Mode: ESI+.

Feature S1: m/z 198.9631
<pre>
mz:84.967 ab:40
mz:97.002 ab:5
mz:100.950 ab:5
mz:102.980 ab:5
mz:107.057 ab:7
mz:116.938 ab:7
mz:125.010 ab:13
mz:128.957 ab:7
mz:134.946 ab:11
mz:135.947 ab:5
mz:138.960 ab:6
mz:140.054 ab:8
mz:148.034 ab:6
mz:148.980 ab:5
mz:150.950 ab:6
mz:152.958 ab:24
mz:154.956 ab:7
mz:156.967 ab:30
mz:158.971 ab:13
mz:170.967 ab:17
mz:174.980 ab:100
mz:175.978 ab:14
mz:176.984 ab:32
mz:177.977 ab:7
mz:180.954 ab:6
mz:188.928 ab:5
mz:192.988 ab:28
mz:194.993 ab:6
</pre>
Likely inorganic or metal-containing ion. tR 72 s.

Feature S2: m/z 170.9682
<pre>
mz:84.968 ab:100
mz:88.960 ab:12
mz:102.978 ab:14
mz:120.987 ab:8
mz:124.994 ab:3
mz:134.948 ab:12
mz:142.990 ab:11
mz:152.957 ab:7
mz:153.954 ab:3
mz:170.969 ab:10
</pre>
Likely inorganic or metal-containing ion. tR 72 s.

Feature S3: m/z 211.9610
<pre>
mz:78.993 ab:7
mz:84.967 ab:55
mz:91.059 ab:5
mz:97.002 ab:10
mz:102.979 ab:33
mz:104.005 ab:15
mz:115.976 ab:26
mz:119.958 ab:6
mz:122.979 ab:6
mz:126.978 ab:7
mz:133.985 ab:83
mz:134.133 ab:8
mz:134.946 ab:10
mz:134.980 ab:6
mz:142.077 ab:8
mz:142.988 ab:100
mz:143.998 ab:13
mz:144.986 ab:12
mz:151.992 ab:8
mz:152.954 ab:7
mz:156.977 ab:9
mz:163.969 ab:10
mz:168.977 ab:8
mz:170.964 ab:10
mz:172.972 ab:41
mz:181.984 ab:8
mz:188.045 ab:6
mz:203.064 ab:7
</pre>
Likely inorganic or metal-containing ion. tR 72 s.

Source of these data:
Organism or sample type: Mus musculus
Instrument: impact
Study design: Mouse ears were infected intradermally with Leishmania major or left uninfected, and tissue from the lesion center and the surrounding edge was collected 8 weeks later. The study asks how infection changes host tissue metabolite profiles, mainly glycerophosphocholines.
Treatment: Leishmania major infection
Material: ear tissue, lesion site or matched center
Time: 8 weeks post-infection
Extract: organic (dichloromethane:methanol 3:1)
Study: Leishmania major ear infection Apr 2017
Repository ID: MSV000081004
